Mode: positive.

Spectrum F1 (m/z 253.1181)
#1 [68.885, 16]
#2 [68.892, 15]
#3 [68.908, 22]
#4 [68.922, 15]
#5 [68.938, 16]
#6 [70.921, 16]
#7 [128.054, 17]
#8 [148.112, 100] = C10H14N+ (C2H3NO4 lost)
#9 [165.138, 37] = C10H17N2+ (C2O4 lost)
#10 [192.102, 33] = C11H14NO2+ (CH3NO2 lost)
Annotation?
Ion C12H17N2O4+, likely [M+H]+ of C12H16N2O4; structure open. RT 302 s.

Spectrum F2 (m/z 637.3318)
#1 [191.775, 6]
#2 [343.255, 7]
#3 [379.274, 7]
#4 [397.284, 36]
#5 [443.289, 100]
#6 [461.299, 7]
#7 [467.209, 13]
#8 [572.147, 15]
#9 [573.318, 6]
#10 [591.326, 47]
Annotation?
Precursor loses CH2O2 to 591.326. Ranked ion formulas (unconfirmed): C32H49N2O11+, score 0.70. Assuming C32H49N2O11+: fragment formulas: 591.326 C31H47N2O9+, 573.318 C31H45N2O8+, 461.299 C26H41N2O5+, 443.289 C26H39N2O4+, 397.284 C25H37N2O2+, 379.274 C25H35N2O+. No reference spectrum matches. RT 314 s.

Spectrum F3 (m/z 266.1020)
#1 [84.044, 4] = C4H6NO+ (C9H10O4 lost)
#2 [130.049, 100] = C5H8NO3+ (C8H8O2 lost)
#3 [148.060, 14] = C5H10NO4+ (C8H6O lost)
#4 [220.096, 5] = C12H14NO3+ (CH2O2 lost)
#5 [248.091, 37] = C13H14NO4+ (H2O lost)
Which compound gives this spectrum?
Tentatively N-Phenylacetylglutamic acid, O=C(O)CCC(NC(=O)Cc1ccccc1)C(=O)O (C13H15NO5, [M+H]+). Likely class: Carboxylic acids and derivatives. RT 329 s.
Possible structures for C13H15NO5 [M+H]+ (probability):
  N-Phenylacetylglutamic acid, O=C(O)CCC(NC(=O)Cc1ccccc1)C(=O)O, p=0.51
  not listed, p=0.49

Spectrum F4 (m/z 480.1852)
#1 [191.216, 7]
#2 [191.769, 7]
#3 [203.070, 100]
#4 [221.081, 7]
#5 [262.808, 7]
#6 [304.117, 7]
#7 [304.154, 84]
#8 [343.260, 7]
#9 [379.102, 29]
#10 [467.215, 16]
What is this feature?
Precursor loses C6H8O6 to 304.154. No confident formula. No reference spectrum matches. RT 333 s.

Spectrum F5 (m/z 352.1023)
#1 [128.016, 13]
#2 [130.065, 24] = C9H8N+
#3 [143.027, 14]
#4 [176.070, 95] = C10H10NO2+ (C6H8O6 lost)
#5 [188.070, 15] = C11H10NO2+ (C5H8O6 lost)
#6 [191.235, 16]
#7 [218.081, 100] = C12H12NO3+ (C4H6O5 lost)
#8 [316.079, 14]
#9 [334.091, 92] = C16H16NO7+ (H2O lost)
#10 [343.254, 16]
What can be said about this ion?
Best ion formula, uncertain: C16H18NO8+. This scan alone may not settle the call. RT 337 s.

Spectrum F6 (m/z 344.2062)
#1 [128.098, 3]
#2 [137.096, 11] = C9H13O+
#3 [165.091, 7] = C10H13O2+ (C7H17NO4 lost)
#4 [190.913, 3]
#5 [190.994, 14]
#6 [191.221, 3]
#7 [191.230, 3]
#8 [239.127, 100] = C13H19O4+ (C4H11NO2 lost)
#9 [267.122, 13] = C14H19O5+ (C3H11NO lost)
#10 [285.134, 7]
Which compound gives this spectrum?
Best ion formula, uncertain: C17H30NO6+. RT 344 s.

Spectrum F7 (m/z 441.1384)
#1 [128.033, 7]
#2 [128.124, 9]
#3 [137.059, 17] = C8H9O2+
#4 [143.033, 10]
#5 [151.075, 14] = C9H11O2+
#6 [191.227, 7]
#7 [262.805, 7]
#8 [265.107, 100] = C14H17O5+ (C6H8O6 lost)
#9 [307.674, 7]
#10 [343.255, 7]
Annotation?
Best ion formula, uncertain: C20H25O11+. RT 352 s.

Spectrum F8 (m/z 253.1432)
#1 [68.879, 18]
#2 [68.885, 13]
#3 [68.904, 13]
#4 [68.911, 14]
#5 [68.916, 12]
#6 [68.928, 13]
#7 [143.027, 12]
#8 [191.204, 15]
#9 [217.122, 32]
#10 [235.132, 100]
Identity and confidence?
The ion is C14H21O4+. Much of the strong signal is not assigned to this ion. RT 354 s.

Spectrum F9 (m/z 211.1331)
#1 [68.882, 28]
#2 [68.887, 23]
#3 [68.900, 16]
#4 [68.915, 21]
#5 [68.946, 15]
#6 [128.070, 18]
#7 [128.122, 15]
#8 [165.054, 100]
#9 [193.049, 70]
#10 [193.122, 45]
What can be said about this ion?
Precursor loses H2O to 193.122. No confident formula. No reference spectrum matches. RT 373 s.

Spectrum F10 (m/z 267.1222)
#1 [68.882, 10]
#2 [68.895, 11]
#3 [68.900, 12]
#4 [68.907, 11]
#5 [149.096, 40] = C10H13O+ (C4H6O4 lost)
#6 [211.059, 13] = C10H11O5+ (C4H8 lost)
#7 [221.117, 30] = C13H17O3+ (CH2O2 lost)
#8 [223.132, 11] = C13H19O3+ (CO2 lost)
#9 [231.101, 61] = C14H15O3+ (2 H2O lost)
#10 [249.112, 100] = C14H17O4+ (H2O lost)
Which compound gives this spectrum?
Ion C14H19O5+, likely [M+H]+ of C14H18O5; structure open. This scan alone may not settle the call. RT 374 s.

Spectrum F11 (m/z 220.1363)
#1 [68.883, 9]
#2 [68.887, 7]
#3 [68.906, 6]
#4 [68.911, 10]
#5 [68.933, 6]
#6 [68.950, 5]
#7 [128.051, 5]
#8 [128.071, 6] = C6H10NO2+ (C4H12S lost)
#9 [128.114, 5]
#10 [203.109, 100] = C10H19O2S+ (NH3 lost)
What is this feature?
Best ion formula, uncertain: C10H22NO2S+. RT 379 s.

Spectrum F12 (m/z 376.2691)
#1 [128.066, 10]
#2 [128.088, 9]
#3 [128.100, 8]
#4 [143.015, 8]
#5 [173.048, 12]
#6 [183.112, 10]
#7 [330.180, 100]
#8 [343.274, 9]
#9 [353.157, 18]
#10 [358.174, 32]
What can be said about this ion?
Best ion formula, uncertain: C19H38NO6+. This scan alone may not settle the call. Much of the strong signal is not assigned to this ion. RT 379 s.

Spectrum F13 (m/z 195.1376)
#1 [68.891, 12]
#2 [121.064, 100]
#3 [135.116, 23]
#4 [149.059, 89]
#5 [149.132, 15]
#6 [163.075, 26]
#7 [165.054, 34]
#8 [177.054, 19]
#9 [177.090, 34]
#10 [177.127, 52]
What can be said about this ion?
Ion C12H19O2+, likely [M+H]+ of C12H18O2; structure open. Much of the strong signal is not assigned to this ion. RT 400 s.

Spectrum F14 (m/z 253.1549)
#1 [68.890, 11]
#2 [148.112, 100] = C10H14N+ (C3H7NO3 lost)
#3 [157.101, 9] = C12H13+ (CH8N2O3 lost)
#4 [159.116, 12] = C12H15+ (CH6N2O3 lost)
#5 [171.116, 10]
#6 [197.132, 16]
#7 [211.143, 48] = C11H19N2O2+ (C2H2O lost)
#8 [217.123, 13]
#9 [235.132, 44]
#10 [235.169, 24]
Identity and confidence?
Best ion formula, uncertain: C13H21N2O3+. Likely class: Carboxylic acids and derivatives. This scan alone may not settle the call. RT 402 s.

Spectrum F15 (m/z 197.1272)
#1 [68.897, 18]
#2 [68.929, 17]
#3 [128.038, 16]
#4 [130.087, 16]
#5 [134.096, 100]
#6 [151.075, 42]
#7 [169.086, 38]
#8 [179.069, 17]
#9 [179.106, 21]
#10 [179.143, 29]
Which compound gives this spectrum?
No confident formula. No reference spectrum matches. RT 403 s.

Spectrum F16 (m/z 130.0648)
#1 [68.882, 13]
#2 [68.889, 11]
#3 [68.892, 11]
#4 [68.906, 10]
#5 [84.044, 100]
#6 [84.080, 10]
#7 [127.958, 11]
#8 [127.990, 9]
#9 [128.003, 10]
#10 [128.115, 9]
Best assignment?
Best ion formula, uncertain: C9H8N+. May be an in-source fragment. Much of the strong signal is not assigned to this ion. RT 408 s.

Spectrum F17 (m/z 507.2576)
#1 [143.034, 14]
#2 [191.191, 14]
#3 [191.770, 15]
#4 [295.207, 28]
#5 [313.216, 37] = C21H29O2+ (C6H10O7 lost)
#6 [331.225, 16] = C21H31O3+ (C6H8O6 lost)
#7 [459.240, 22]
#8 [467.203, 34]
#9 [471.238, 65] = C27H35O7+ (2 H2O lost)
#10 [489.247, 100] = C27H37O8+ (H2O lost)
Which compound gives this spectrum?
Best ion formula, uncertain: C27H39O9+. RT 411 s.

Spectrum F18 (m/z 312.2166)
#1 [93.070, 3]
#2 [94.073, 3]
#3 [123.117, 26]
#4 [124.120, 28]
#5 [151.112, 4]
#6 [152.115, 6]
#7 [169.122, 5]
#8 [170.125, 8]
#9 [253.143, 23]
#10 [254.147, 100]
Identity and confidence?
Best ion formula, uncertain: C17H30NO4+. Much of the strong signal is not assigned to this ion. RT 416 s.

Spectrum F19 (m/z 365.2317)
#1 [269.190, 10] = C19H25O+ (C2H8O4 lost)
#2 [299.200, 3]
#3 [311.199, 8] = C21H27O2+ (3 H2O lost)
#4 [317.210, 12] = C20H29O3+ (CH4O2 lost)
#5 [329.210, 28] = C21H29O3+ (2 H2O lost)
#6 [335.221, 11] = C20H31O4+ (CH2O lost)
#7 [347.221, 100] = C21H31O4+ (H2O lost)
Identity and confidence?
Likely Tetrahydrocortisone, CC12CCC(O)CC1CCC1C2C(=O)CC2(C)C1CCC2(O)C(=O)CO or a close isomer (C21H32O5, [M+H]+). Likely class: Steroids and steroid derivatives. RT 421 s.
Possible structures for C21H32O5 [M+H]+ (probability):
  Tetrahydrocortisone, CC12CCC(O)CC1CCC1C2C(=O)CC2(C)C1CCC2(O)C(=O)CO, p=0.49
  CC(=O)C1(O)C(O)CC2C3CCC4CC(O)CCC4(C)C3C(=O)CC21C, p=0.08
  CC12C(=CC(=O)CC1O)CCC1C2CCC2(C)C1CCC2(O)C(O)CO, p=0.07
  not listed, p=0.36

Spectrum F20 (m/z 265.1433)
#1 [68.889, 6]
#2 [128.055, 8]
#3 [143.042, 7]
#4 [191.115, 7]
#5 [191.155, 7]
#6 [191.196, 9]
#7 [191.779, 9]
#8 [247.132, 100] = C15H19O3+ (H2O lost)
#9 [247.169, 39]
#10 [248.091, 6]
Annotation?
Tentatively Gamma-CEHC, Cc1c(O)cc2c(c1C)OC(C)(CCC(=O)O)CC2 (C15H20O4, [M+H]+). RT 428 s.
Possible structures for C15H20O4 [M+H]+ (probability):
  Gamma-CEHC, Cc1c(O)cc2c(c1C)OC(C)(CCC(=O)O)CC2, p=0.63
  not listed, p=0.37

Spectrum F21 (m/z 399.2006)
#1 [128.006, 16]
#2 [143.035, 20]
#3 [191.202, 17]
#4 [191.244, 19]
#5 [191.770, 17]
#6 [223.169, 60] = C14H23O2+ (C6H8O6 lost)
#7 [241.179, 25] = C14H25O3+ (C6H6O5 lost)
#8 [274.107, 23]
#9 [363.181, 20]
#10 [381.190, 100] = C20H29O7+ (H2O lost)
Which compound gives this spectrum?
Best ion formula, uncertain: C20H31O8+. RT 437 s.

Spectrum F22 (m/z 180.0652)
#1 [68.891, 14]
#2 [68.908, 14]
#3 [68.925, 12]
#4 [105.033, 100] = C7H5O+ (C2H5NO2 lost)
#5 [120.080, 27]
#6 [128.050, 12]
#7 [134.104, 13]
#8 [143.026, 12]
#9 [162.054, 21] = C9H8NO2+ (H2O lost)
#10 [162.091, 31]
Annotation?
Tentatively Hippuric acid, O=C(O)CNC(=O)c1ccccc1 (C9H9NO3, [M+H]+). RT 459 s.
Possible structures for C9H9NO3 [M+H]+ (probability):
  Hippuric acid, O=C(O)CNC(=O)c1ccccc1, p=0.56
  not listed, p=0.44

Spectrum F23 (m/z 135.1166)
#1 [68.883, 9]
#2 [68.896, 8]
#3 [68.902, 5]
#4 [68.912, 9]
#5 [68.919, 7]
#6 [79.054, 12] = C6H7+ (C4H8 lost)
#7 [93.069, 38] = C7H9+ (C3H6 lost)
#8 [107.079, 100]
#9 [107.085, 62] = C8H11+ (C2H4 lost)
#10 [117.069, 6]
Identity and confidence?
The ion is C10H15+. May be an in-source fragment. RT 466 s.

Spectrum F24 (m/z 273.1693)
#1 [68.880, 5]
#2 [68.885, 4]
#3 [68.890, 5]
#4 [68.919, 4]
#5 [128.027, 4]
#6 [128.069, 4]
#7 [143.025, 4]
#8 [237.148, 31] = C14H21O3+ (2 H2O lost)
#9 [255.159, 100] = C14H23O4+ (H2O lost)
#10 [255.211, 10]
What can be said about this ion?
Ion C14H25O5+, likely [M+H]+ of C14H24O5; structure open. RT 493 s.

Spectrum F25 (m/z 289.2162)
#1 [68.902, 8]
#2 [97.064, 28] = C6H9O+ (C13H20O lost)
#3 [109.064, 14] = C7H9O+ (C12H20O lost)
#4 [171.116, 23] = C13H15+ (C6H14O2 lost)
#5 [175.147, 15] = C13H19+ (C6H10O2 lost)
#6 [187.148, 8] = C14H19+ (C5H10O2 lost)
#7 [189.164, 17] = C14H21+ (C5H8O2 lost)
#8 [197.132, 12]
#9 [253.194, 100] = C19H25+ (2 H2O lost)
#10 [271.205, 93] = C19H27O+ (H2O lost)
What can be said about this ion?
Ion C19H29O2+, likely [M+H]+ of C19H28O2; structure open. Likely class: Steroids and steroid derivatives. RT 498 s.
Possible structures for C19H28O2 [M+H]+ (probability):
  Testosterone, CC12CCC(=O)C=C1CCC1C2CCC2(C)C(O)CCC12, p=0.24
  Benorterone, CC12CCC(=O)C=C1CC1C2CCC2(C)C1CCC2(C)O, p=0.11
  Normethandrone, CC1(O)CCC2C3CCC4=CC(=O)CCC4C3CCC21C, p=0.09
  Trestolone, CC1CC2=CC(=O)CCC2C2CCC3(C)C(O)CCC3C12, p=0.06
  not listed, p=0.50

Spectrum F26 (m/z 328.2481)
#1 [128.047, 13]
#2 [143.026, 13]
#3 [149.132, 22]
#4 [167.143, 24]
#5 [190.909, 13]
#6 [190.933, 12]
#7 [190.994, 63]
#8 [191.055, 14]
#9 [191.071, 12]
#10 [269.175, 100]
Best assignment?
The ion is C18H34NO4+. RT 502 s.

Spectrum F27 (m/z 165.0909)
#1 [68.886, 5]
#2 [68.893, 5]
#3 [68.905, 8]
#4 [68.921, 8]
#5 [68.938, 6]
#6 [109.101, 22] = C8H13+ (C2O2 lost)
#7 [119.085, 9] = C9H11+ (CH2O2 lost)
#8 [128.032, 6]
#9 [137.096, 100] = C9H13O+ (CO lost)
#10 [143.027, 7]
Best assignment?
Ion C10H13O2+, likely [M+H]+ of C10H12O2; structure open. This scan alone may not settle the call. RT 503 s.

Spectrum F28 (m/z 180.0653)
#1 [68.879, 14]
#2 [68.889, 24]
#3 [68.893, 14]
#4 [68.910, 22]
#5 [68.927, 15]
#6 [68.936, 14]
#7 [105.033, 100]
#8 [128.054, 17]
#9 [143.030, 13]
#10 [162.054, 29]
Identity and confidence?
Likely Hippuric acid, O=C(O)CNC(=O)c1ccccc1 or a close isomer (C9H9NO3, [M+H]+). Much of the strong signal is not assigned to this ion. RT 507 s.

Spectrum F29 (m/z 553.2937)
#1 [187.148, 15] = C14H19+
#2 [201.163, 45] = C15H21+
#3 [211.147, 15] = C16H19+
#4 [229.159, 25] = C16H21O+
#5 [331.190, 75] = C20H27O4+
#6 [376.248, 100] = C22H34NO4+ (C6H11NO3S lost)
#7 [390.264, 15] = C23H36NO4+ (C5H9NO3S lost)
#8 [392.279, 50] = C23H38NO4+ (C5H7NO3S lost)
#9 [424.251, 52] = C23H38NO4S+ (C5H7NO3 lost)
#10 [467.199, 23]
Annotation?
Best ion formula, uncertain: C28H45N2O7S+. RT 518 s.

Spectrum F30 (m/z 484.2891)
#1 [128.001, 11]
#2 [143.030, 12]
#3 [191.207, 11]
#4 [255.210, 64] = C19H27+
#5 [262.803, 11]
#6 [273.221, 99] = C19H29O+
#7 [291.231, 55] = C19H31O2+ (C6H11NO6 lost)
#8 [431.242, 100] = C25H35O6+ (2 H2O + NH3 lost)
#9 [449.252, 12] = C25H37O7+ (H2O + NH3 lost)
#10 [467.198, 21]
Best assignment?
Ion C25H42NO8+, likely [M+NH4]+ of C25H38O8; structure open. This scan alone may not settle the call. RT 524 s.
Possible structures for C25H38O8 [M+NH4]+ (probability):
  Androsterone glucuronide, CC12CCC3C(CCC4CC(OC5OC(C(=O)O)C(O)C(O)C5O)CCC43C)C1CCC2=O, p=0.29
  5alpha-dihydrotestosterone 17-O-(beta-glucuronate), CC12CCC(=O)CC1CCC1C2CCC2(C)C(OC3OC(C(=O)O)C(O)C(O)C3O)CCC12, p=0.07
  CC12CCC3C(CCC4CC(OC(=O)C5OC(O)C(O)C(O)C5O)CCC43C)C1CCC2=O, p=0.06
  CC12CCCC1C1C(=O)CC3CC(OC4OC(C(=O)O)C(O)C(O)C4O)CCC3(C)C1CC2, p=0.06
  not listed, p=0.52

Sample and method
Source: Homo sapiens
Acquired on: LTQ Orbitrap
Material: urine
Method: positive ionization, DDA, LTQ Orbitrap
Time: 48 h
Treatment: bilberry (Vaccinium myrtillus) supplement
Study: FBMN Bilberry Blueberry Intervention Human Trial Urine
Keywords: Metabolomics, Clinical trial, Human Urine, High Resolution LC-MS
